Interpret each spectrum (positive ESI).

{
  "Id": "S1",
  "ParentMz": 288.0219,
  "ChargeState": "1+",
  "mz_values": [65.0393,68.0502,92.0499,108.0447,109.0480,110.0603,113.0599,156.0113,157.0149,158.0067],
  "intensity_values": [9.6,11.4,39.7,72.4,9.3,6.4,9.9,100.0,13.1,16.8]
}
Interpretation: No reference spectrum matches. Formula: undetermined. Small ions: 108.0447 C6H6NO+, 68.0502 C4H6N+, 65.0393 C5H5+. tR 2.3 min.

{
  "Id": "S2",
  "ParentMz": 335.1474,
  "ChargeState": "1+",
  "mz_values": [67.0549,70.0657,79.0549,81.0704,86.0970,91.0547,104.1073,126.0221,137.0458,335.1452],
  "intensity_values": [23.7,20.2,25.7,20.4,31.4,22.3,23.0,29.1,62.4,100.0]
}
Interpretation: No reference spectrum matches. Formula: undetermined. Small ions: 104.1073 C5H14NO+, 91.0547 C7H7+, 86.0970 C5H12N+, 81.0704 C6H9+, 79.0549 C6H7+, 70.0657 C4H8N+, 67.0549 C5H7+. tR 2.3 min.

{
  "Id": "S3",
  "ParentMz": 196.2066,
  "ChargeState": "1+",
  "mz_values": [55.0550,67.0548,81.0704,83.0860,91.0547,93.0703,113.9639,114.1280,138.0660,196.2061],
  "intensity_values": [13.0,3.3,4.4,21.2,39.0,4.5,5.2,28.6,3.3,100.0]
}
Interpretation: Ion C13H26N+, likely [M+H]+ of C13H25N; structure open. tR 2.3 min.
Ranked candidates for C13H25N [M+H]+: N,N-Dicyclohexylmethylamine, CN(C1CCCCC1)C1CCCCC1, p=0.15; other, p=0.85
Fragment ions: 196.2061 C13H26N+ (precursor); 114.1280 C7H16N+ (loss of C6H10); 93.0703 C7H9+ (loss of C6H17N); 83.0860 C6H11+ (loss of C7H15N); 81.0704 C6H9+ (loss of C7H17N); 67.0548 C5H7+ (loss of C8H19N); 55.0550 C4H7+ (loss of C9H19N)

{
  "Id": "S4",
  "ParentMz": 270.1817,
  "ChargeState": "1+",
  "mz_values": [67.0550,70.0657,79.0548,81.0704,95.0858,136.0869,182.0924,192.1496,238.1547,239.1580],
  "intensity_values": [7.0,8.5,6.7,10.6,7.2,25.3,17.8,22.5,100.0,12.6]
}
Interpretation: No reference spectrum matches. Formula: undetermined. Small ions: 136.0869 C7H10N3+, 95.0858 C7H11+, 81.0704 C6H9+, 79.0548 C6H7+, 70.0657 C4H8N+, 67.0550 C5H7+. tR 2.3 min.

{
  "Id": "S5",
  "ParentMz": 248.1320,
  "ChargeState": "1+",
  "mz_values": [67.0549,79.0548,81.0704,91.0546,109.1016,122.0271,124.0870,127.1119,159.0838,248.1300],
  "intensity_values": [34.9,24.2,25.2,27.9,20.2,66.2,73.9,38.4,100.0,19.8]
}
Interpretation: Best ion formula, uncertain: C11H22NO3S+. tR 2.3 min.
Fragment ions: 248.1300 C11H22NO3S+ (precursor); 159.0838 C8H15OS+ (loss of C3H7NO2); 127.1119 C8H15O+ (loss of C3H7NO2S); 122.0271 C3H8NO2S+ (loss of C8H14O); 109.1016 C8H13+ (loss of C3H9NO3S); 91.0546 C7H7+ (loss of C4H15NO3S); 81.0704 C6H9+ (loss of C5H13NO3S); 79.0548 C6H7+ (loss of C5H15NO3S); 67.0549 C5H7+ (loss of C6H15NO3S)

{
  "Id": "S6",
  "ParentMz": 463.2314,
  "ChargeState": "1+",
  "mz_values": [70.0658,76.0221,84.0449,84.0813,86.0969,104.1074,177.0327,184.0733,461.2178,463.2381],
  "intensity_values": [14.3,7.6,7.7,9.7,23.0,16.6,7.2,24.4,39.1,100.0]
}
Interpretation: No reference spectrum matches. Formula: undetermined. Small ions: 104.1074 C5H14NO+, 86.0969 C5H12N+, 84.0813 C5H10N+, 84.0449 C4H6NO+, 70.0658 C4H8N+. tR 2.3 min.

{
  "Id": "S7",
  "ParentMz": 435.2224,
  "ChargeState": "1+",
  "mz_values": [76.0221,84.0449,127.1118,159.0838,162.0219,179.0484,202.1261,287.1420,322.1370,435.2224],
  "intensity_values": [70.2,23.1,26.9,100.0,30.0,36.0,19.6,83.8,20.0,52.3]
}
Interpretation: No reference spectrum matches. Formula: undetermined. Small ions: 84.0449 C4H6NO+. tR 2.3 min.

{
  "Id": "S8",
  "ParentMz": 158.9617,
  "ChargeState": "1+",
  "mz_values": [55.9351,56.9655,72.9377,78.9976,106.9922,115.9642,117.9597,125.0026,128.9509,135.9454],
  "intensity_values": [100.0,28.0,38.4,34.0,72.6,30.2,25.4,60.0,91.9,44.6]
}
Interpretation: Reads as inorganic or metal-containing ion. tR 2.3 min.

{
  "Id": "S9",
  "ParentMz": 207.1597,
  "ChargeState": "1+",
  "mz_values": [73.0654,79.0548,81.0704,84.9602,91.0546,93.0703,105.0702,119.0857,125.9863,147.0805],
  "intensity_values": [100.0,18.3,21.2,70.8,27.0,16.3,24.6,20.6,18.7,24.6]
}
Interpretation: Ion C10H23O4+, likely [M+H]+ of C10H22O4; structure open. tR 2.3 min.
Fragment ions: 119.0857 C9H11+ (loss of CH12O4); 105.0702 C8H9+ (loss of C2H14O4); 93.0703 C7H9+ (loss of C3H14O4); 91.0546 C7H7+ (loss of C3H16O4); 81.0704 C6H9+ (loss of C4H14O4); 79.0548 C6H7+ (loss of C4H16O4); 73.0654 C4H9O+ (loss of C6H14O3)

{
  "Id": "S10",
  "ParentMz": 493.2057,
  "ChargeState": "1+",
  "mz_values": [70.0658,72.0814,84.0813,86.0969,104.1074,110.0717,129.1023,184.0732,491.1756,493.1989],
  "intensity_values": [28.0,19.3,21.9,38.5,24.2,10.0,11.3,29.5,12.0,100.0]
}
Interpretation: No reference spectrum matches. Formula candidates: C19H34N4O9P+ (score 0.22, explains 95%). Small ions: 110.0717 C5H8N3+, 104.1074 C5H14NO+, 86.0969 C5H12N+, 84.0813 C5H10N+, 72.0814 C4H10N+, 70.0658 C4H8N+. tR 2.3 min.

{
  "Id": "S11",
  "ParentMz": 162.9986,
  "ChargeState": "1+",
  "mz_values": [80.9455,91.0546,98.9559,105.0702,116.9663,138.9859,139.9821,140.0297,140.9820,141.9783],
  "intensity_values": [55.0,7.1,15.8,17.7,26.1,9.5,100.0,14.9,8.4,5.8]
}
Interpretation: Reads as inorganic or metal-containing ion. A better scan would help confirm this. tR 2.3 min.

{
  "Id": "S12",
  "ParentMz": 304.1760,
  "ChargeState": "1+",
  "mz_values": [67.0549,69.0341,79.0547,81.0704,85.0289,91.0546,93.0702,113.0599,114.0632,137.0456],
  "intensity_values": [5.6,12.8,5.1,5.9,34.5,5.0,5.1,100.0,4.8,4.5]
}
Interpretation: Ion C14H26NO6+, likely [M+NH4]+ of C14H22O6; structure open. tR 2.3 min.
Ranked candidates for C14H22O6 [M+NH4]+: C=C(C)C(=O)OCCOCCOCCOC(=O)C(=C)C, p=0.46; C=C(COCCOCC(=C)C(=O)OCC)C(=O)OCC, p=0.04; other, p=0.50
Fragment ions: 137.0456 C4H9O5+ (loss of C10H17NO); 113.0599 C6H9O2+ (loss of C8H17NO4); 93.0702 C7H9+; 91.0546 C7H7+; 85.0289 C4H5O2+; 81.0704 C6H9+; 79.0547 C6H7+; 69.0341 C4H5O+; 67.0549 C5H7+

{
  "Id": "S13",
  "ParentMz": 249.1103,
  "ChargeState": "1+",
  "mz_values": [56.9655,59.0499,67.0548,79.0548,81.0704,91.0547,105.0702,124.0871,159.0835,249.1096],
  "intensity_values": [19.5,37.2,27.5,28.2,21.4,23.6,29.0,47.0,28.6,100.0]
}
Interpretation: Best ion formula, uncertain: C12H18NaO4+. Another ion of the same compound would help confirm this. tR 2.4 min.
Fragment ions: 249.1096 C12H18NaO4+ (precursor); 105.0702 C8H9+ (loss of C4H9NaO4); 91.0547 C7H7+ (loss of C5H11NaO4); 81.0704 C6H9+ (loss of C6H9NaO4); 79.0548 C6H7+ (loss of C6H11NaO4); 67.0548 C5H7+ (loss of C7H11NaO4); 59.0499 C3H7O+ (loss of C9H11NaO3)

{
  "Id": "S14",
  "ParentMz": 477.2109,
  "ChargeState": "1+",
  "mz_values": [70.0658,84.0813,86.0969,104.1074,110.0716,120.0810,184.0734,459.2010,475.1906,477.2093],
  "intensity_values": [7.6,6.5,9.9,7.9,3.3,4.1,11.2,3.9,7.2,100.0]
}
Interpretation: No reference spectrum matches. Formula: undetermined. Neutral losses: H2O to 459.2010. Small ions: 120.0810 C8H10N+, 110.0716 C5H8N3+, 104.1074 C5H14NO+, 86.0969 C5H12N+, 84.0813 C5H10N+, 70.0658 C4H8N+. tR 2.4 min.

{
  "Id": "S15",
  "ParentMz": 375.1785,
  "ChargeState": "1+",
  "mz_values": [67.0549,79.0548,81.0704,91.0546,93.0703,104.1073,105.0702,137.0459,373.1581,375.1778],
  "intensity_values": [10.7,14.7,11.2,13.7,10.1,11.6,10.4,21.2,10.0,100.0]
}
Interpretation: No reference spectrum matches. Formula: undetermined. Small ions: 105.0702 C8H9+, 104.1073 C5H14NO+, 93.0703 C7H9+, 91.0546 C7H7+, 81.0704 C6H9+, 79.0548 C6H7+, 67.0549 C5H7+. tR 2.4 min.

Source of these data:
Source: Mus musculus
Instrument: Q Exactive
Preparation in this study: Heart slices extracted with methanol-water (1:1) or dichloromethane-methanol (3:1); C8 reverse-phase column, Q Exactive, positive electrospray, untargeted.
Run details: material: heart slices; latitude and longitude as deposited: 35.19 N, 97.44 W; method: C8 column, positive mode, Q Exactive; extract: aqueous only, no organic extraction
Dataset: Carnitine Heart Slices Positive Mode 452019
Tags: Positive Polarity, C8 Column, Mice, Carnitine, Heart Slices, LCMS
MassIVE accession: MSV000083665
